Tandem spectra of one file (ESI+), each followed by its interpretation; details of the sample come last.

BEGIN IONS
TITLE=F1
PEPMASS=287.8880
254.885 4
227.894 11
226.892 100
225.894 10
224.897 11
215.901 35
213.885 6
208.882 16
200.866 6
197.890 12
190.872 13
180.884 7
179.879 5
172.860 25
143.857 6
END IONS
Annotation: Likely inorganic or metal-containing ion. Estimated probability 0.80. RT = 12.4 min

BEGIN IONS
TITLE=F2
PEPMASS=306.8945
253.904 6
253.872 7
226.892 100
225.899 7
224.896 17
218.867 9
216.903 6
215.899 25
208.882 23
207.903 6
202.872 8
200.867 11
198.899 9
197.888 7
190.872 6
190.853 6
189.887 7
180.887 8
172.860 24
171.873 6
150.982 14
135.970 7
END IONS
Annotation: Likely inorganic or metal-containing ion. This scan alone may not settle the call. Estimated probability 0.78. RT = 12.4 min

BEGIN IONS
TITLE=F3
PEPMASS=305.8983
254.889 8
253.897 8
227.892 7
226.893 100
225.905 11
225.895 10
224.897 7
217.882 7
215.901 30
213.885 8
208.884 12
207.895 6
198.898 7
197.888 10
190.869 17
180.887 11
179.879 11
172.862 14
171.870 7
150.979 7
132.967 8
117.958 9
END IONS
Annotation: Likely inorganic or metal-containing ion. Estimated probability 0.80. RT = 12.4 min

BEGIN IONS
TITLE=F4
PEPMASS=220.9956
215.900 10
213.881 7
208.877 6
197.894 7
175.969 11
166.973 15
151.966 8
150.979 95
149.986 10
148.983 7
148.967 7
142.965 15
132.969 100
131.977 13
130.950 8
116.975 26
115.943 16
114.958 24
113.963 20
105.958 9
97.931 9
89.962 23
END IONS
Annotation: Likely inorganic or metal-containing ion. Estimated probability 0.80. RT = 12.4 min

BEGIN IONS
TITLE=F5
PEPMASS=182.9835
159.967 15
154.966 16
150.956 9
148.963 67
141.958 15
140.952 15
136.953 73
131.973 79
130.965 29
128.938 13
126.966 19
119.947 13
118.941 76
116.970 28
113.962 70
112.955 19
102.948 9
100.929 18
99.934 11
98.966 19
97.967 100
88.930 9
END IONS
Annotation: Likely inorganic or metal-containing ion. Estimated probability 0.80. RT = 12.5 min

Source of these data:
Organism or sample type: Homo sapiens
Mass spectrometer: maXis
Study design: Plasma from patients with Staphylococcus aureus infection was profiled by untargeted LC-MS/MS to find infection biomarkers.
Sample metadata: material: plasma
Study: S aureus infection biomarkers
Accession: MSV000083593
